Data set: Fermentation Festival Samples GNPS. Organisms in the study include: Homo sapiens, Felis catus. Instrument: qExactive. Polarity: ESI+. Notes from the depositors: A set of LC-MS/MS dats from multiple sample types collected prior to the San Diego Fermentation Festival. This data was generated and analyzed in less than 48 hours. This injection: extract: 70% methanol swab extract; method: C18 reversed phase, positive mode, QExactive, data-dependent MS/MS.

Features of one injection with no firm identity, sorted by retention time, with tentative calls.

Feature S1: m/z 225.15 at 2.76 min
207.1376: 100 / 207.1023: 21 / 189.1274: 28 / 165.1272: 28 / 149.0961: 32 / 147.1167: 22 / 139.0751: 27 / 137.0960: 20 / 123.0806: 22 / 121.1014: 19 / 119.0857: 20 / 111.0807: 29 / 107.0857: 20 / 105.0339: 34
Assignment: By mass alone: 165.1272 C11H17O+, 149.0961 C10H13O+, 147.1167 C11H15+, 123.0806 C8H11O+, 111.0807 C7H11O+.

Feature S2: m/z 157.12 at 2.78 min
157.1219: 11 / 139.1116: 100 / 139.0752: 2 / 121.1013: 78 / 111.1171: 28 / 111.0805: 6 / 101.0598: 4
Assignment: By mass alone: 111.0805 C7H11O+.

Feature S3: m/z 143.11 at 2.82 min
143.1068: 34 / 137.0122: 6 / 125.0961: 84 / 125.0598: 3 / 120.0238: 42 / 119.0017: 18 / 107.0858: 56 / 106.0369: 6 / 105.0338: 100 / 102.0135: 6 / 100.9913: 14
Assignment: Unassigned.

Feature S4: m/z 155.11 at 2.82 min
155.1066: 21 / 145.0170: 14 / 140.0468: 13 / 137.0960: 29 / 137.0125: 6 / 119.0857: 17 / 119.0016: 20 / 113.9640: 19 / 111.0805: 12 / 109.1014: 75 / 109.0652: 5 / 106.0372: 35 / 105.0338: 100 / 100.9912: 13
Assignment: No annotation.

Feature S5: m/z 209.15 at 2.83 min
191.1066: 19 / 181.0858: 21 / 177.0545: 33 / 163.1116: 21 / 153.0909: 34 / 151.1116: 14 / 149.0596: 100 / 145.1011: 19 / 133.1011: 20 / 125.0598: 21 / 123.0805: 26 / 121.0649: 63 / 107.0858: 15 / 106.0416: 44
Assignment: Unassigned.

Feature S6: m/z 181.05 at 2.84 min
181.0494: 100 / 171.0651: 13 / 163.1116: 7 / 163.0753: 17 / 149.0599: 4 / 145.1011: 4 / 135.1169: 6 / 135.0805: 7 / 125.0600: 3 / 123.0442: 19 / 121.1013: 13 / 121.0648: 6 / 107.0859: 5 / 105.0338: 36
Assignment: By mass alone: 125.0600 C7H9O2+, 123.0442 C7H7O2+, 121.0648 C8H9O+.

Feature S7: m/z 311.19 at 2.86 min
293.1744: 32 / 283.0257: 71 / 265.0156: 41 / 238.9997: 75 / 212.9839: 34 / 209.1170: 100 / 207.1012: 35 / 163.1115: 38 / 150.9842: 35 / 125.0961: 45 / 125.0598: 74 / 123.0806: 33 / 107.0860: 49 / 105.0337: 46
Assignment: By mass alone: 125.0961 C8H13O+, 123.0806 C8H11O+, 107.0860 C8H11+.

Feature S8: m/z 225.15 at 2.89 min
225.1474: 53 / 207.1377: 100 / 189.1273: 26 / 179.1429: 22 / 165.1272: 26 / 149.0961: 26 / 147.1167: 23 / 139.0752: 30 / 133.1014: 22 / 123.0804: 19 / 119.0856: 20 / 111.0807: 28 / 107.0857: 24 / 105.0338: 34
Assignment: By mass alone: 165.1272 C11H17O+, 149.0961 C10H13O+, 147.1167 C11H15+, 111.0807 C7H11O+, 107.0857 C8H11+.

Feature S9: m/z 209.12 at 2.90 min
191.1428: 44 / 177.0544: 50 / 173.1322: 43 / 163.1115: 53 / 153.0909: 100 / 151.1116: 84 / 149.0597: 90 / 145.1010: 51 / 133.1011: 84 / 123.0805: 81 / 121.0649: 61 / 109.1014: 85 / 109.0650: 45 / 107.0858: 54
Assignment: Not annotated.

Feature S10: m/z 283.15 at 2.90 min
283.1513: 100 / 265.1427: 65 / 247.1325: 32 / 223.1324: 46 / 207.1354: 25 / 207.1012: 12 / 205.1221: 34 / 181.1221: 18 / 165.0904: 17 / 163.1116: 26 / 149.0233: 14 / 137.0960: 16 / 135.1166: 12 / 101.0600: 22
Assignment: By mass alone: 101.0600 C5H9O2+.

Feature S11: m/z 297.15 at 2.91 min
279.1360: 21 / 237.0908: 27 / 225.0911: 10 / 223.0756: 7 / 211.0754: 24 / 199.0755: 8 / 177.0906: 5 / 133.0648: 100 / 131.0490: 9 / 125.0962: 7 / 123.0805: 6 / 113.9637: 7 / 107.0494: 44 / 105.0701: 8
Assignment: By mass alone: 125.0962 C8H13O+, 123.0805 C8H11O+, 107.0494 C7H7O+, 105.0701 C8H9+.

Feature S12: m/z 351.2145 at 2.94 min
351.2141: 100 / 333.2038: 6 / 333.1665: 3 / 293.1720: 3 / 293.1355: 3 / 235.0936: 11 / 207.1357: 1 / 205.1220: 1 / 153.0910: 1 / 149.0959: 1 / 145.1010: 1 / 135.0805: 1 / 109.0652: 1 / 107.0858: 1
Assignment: By mass alone: 149.0959 C10H13O+, 145.1010 C11H13+, 135.0805 C9H11O+, 109.0652 C7H9O+, 107.0858 C8H11+.

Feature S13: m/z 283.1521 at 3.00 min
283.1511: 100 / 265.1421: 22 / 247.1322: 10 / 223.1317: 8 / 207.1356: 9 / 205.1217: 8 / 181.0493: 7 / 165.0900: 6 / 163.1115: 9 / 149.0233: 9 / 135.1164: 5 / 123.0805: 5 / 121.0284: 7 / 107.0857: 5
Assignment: By mass alone: 163.1115 C11H15O+, 135.1164 C10H15+, 123.0805 C8H11O+, 107.0857 C8H11+.

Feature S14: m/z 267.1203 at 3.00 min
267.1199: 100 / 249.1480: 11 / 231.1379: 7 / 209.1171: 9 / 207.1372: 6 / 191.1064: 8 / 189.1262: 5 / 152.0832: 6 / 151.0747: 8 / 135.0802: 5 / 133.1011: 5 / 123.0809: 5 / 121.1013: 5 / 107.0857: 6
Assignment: By mass alone: 123.0809 C8H11O+, 121.1013 C9H13+, 107.0857 C8H11+.

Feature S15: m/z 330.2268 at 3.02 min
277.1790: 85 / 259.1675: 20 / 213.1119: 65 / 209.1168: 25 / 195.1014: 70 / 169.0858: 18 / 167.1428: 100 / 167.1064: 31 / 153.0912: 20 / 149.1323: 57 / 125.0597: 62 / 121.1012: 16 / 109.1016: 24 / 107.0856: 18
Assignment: By mass alone: 149.1323 C11H17+, 125.0597 C7H9O2+, 121.1012 C9H13+, 109.1016 C8H13+, 107.0856 C8H11+.

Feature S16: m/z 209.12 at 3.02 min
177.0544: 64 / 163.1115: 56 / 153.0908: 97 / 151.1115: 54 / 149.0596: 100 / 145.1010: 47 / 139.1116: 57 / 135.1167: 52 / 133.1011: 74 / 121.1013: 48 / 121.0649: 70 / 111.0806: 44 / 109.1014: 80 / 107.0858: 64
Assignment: Unknown.

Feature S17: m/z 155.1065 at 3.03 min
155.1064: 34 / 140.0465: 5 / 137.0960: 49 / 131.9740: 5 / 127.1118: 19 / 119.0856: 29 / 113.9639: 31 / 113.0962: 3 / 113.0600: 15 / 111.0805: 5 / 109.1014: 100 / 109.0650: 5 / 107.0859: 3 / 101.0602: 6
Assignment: By mass alone: 137.0960 C9H13O+, 127.1118 C8H15O+, 113.0600 C6H9O2+, 109.1014 C8H13+, 101.0602 C5H9O2+.

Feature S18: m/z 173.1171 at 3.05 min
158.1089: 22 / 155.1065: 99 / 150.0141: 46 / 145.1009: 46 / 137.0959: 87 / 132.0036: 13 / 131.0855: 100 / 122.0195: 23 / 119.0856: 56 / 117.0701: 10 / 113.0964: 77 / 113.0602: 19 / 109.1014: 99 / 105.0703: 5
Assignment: By mass alone: 155.1065 C9H15O2+, 113.0964 C7H13O+, 113.0602 C6H9O2+, 109.1014 C8H13+.

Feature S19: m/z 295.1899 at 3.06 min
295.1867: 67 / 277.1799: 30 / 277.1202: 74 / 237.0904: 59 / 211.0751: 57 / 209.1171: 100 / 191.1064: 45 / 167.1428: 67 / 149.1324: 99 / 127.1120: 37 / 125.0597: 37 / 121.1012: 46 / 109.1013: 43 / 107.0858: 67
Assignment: By mass alone: 167.1428 C11H19O+, 149.1324 C11H17+, 121.1012 C9H13+, 109.1013 C8H13+, 107.0858 C8H11+.

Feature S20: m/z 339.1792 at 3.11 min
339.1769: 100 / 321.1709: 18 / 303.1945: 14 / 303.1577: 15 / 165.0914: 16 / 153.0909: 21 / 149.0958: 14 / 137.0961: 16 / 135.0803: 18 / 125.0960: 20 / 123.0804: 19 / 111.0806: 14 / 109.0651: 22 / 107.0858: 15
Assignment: By mass alone: 165.0914 C10H13O2+, 135.0803 C9H11O+, 125.0960 C8H13O+, 123.0804 C8H11O+, 109.0651 C7H9O+.

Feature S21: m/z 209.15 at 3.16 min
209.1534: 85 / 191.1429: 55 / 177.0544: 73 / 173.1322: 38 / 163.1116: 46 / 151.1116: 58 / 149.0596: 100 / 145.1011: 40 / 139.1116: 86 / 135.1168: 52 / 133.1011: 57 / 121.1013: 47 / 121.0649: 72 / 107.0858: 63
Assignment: Not annotated.

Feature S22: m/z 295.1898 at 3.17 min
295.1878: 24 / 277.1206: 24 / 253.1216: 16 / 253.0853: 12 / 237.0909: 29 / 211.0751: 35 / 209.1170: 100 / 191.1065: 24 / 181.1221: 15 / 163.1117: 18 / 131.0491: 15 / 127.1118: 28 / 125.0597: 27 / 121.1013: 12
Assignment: By mass alone: 163.1117 C11H15O+, 127.1118 C8H15O+, 125.0597 C7H9O2+, 121.1013 C9H13+.

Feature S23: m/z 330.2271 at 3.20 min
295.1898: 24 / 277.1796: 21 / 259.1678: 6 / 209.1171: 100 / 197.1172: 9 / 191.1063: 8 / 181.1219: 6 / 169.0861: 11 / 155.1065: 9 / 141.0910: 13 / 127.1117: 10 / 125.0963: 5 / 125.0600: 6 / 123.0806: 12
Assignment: By mass alone: 155.1065 C9H15O2+, 141.0910 C8H13O2+, 127.1117 C8H15O+, 125.0600 C7H9O2+, 123.0806 C8H11O+.

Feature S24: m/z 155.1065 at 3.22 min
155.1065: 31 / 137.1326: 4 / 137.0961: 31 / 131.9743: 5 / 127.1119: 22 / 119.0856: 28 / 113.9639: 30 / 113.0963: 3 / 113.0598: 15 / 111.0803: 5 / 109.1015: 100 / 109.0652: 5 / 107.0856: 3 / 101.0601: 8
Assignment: By mass alone: 137.0961 C9H13O+, 127.1119 C8H15O+, 113.0598 C6H9O2+, 109.1015 C8H13+, 101.0601 C5H9O2+.

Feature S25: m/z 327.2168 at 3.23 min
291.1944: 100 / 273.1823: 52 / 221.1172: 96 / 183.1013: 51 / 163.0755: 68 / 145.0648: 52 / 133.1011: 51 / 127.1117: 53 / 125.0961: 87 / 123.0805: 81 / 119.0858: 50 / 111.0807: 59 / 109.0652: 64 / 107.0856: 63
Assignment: By mass alone: 125.0961 C8H13O+, 123.0805 C8H11O+, 111.0807 C7H11O+, 109.0652 C7H9O+, 107.0856 C8H11+.

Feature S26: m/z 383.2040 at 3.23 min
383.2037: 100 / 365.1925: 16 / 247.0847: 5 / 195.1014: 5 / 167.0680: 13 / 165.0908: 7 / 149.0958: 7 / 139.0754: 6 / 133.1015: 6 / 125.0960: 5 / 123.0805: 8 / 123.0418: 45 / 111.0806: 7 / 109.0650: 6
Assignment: By mass alone: 133.1015 C10H13+, 125.0960 C8H13O+, 123.0805 C8H11O+, 111.0806 C7H11O+, 109.0650 C7H9O+.

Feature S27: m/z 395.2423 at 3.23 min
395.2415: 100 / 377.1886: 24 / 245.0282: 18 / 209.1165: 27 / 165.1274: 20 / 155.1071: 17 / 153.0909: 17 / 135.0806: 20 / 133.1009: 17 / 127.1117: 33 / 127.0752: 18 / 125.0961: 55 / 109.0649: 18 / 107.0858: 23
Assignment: By mass alone: 165.1274 C11H17O+, 135.0806 C9H11O+, 127.1117 C8H15O+, 125.0961 C8H13O+, 107.0858 C8H11+.

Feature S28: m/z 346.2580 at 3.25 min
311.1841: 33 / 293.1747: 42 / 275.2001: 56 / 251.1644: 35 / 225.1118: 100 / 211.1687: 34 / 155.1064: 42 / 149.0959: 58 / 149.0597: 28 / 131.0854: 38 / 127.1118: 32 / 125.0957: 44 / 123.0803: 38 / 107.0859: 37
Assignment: By mass alone: 131.0854 C10H11+, 127.1118 C8H15O+, 123.0803 C8H11O+, 107.0859 C8H11+.

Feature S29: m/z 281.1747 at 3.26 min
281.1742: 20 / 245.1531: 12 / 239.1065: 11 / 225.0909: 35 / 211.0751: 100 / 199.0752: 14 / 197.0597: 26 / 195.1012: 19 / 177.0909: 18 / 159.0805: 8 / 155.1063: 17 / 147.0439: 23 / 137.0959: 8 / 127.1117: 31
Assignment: By mass alone: 137.0959 C9H13O+, 127.1117 C8H15O+.
